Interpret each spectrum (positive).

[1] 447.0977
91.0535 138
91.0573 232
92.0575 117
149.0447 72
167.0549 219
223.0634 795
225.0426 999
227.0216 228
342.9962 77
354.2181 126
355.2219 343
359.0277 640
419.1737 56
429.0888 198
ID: Reads as siloxane background ion. Retention 5.2 min.

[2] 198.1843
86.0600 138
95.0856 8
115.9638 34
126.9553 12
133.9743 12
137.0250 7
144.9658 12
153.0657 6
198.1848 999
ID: Tentatively N-octylbut-2-enamide, CC=CC(=O)NCCCCCCCC (C12H23NO, [M+H]+). A better scan would help confirm this. Retention 4.5 min.
Possible structures for C12H23NO [M+H]+ (probability): N-octylbut-2-enamide, CC=CC(=O)NCCCCCCCC: 0.52; not listed: 0.48
Peak assignments: m/z 198.1848 C12H24NO+ precursor; m/z 95.0856 C7H11+ loss of C5H13NO; m/z 86.0600 C4H8NO+ loss of C8H16

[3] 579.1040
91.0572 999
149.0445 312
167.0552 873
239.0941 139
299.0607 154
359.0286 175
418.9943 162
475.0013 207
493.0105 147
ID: Reads as siloxane background ion. Retention 6.9 min.

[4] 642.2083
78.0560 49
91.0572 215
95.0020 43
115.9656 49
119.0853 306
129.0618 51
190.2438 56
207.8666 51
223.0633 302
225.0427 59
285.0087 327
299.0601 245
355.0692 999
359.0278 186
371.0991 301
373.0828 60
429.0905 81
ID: Reads as siloxane background ion. Retention 7.1 min.

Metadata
Species: Homo sapiens
Mass spectrometer: Q Exactive
Sample: material: tooth powder; extract: methanol-water (1:1); method: C18 reverse phase, ESI positive, Q Exactive; clinical group: no disease reported
Data set: phase2 1000 teeth
